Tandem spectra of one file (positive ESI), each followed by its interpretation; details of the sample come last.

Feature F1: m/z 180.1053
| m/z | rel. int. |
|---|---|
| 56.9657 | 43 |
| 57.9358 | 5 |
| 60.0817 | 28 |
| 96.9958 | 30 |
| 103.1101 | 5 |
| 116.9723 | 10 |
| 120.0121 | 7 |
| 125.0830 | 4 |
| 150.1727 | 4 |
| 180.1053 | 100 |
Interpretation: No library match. No confident formula. It comes off at 501 s.

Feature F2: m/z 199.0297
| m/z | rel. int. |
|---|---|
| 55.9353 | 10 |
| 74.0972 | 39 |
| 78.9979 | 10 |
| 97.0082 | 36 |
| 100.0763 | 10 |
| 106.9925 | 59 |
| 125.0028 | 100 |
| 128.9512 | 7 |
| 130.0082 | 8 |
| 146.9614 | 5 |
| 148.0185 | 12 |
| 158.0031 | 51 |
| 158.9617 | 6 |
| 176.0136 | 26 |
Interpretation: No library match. No confident formula. It comes off at 503 s.

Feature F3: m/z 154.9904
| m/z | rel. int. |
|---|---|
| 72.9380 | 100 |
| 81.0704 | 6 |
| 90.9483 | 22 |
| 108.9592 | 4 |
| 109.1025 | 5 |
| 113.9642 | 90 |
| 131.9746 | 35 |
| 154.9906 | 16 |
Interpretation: Reads as inorganic or metal-containing ion. Confidence 0.80. It comes off at 501 s.

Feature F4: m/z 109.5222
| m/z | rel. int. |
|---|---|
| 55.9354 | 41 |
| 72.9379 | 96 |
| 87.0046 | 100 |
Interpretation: Reads as inorganic or metal-containing ion. This scan alone may not settle the call. Confidence 0.78. It comes off at 499 s.

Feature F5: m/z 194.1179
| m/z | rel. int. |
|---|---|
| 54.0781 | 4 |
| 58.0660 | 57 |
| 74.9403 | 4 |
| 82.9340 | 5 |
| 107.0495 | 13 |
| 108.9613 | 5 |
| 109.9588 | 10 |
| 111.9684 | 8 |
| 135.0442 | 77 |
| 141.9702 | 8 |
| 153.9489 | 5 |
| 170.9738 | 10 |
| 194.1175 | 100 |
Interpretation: Best ion formula, uncertain: C11H16NO2+. This spectrum alone may not be enough to confirm it. Confidence 0.67. It comes off at 502 s.
Fragment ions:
- m/z 58.0660 C3H8N+
- m/z 107.0495 C7H7O+
- m/z 135.0442 C8H7O2+
- m/z 194.1175 C11H16NO2+ (precursor)

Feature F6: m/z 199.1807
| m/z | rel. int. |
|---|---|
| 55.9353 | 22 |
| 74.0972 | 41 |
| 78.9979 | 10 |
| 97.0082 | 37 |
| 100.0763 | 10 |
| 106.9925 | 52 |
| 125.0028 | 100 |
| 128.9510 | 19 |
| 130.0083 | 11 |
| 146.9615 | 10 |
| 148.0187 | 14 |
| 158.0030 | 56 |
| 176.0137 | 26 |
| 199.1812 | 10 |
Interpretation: Best ion formula, uncertain: C11H23N2O+. This scan alone may not settle the call. Much of the strong signal is not assigned to this ion. It comes off at 501 s.

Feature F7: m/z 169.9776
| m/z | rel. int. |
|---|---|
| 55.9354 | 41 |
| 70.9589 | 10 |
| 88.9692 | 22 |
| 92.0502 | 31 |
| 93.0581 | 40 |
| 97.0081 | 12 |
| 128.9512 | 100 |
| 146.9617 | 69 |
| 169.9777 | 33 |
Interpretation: Reads as inorganic or metal-containing ion. Confidence 0.80. It comes off at 502 s.

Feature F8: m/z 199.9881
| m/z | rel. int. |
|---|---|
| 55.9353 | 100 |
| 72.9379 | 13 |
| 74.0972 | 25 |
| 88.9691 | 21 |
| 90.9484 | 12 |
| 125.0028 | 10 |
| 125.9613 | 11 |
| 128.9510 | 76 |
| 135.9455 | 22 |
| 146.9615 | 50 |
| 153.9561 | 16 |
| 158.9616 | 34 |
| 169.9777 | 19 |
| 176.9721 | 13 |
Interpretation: Reads as inorganic or metal-containing ion. Confidence 0.80. It comes off at 502 s.

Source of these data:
Species: Mus musculus
Instrument: Q Exactive
Preparation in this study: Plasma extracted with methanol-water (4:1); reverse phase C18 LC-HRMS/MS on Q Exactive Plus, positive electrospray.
Run details: treatment: antibiotics; method: C18 positive, Q Exactive Plus; material: blood plasma; extract: methanol-water (4:1); health: healthy; strain: C57Bl/6j
Study: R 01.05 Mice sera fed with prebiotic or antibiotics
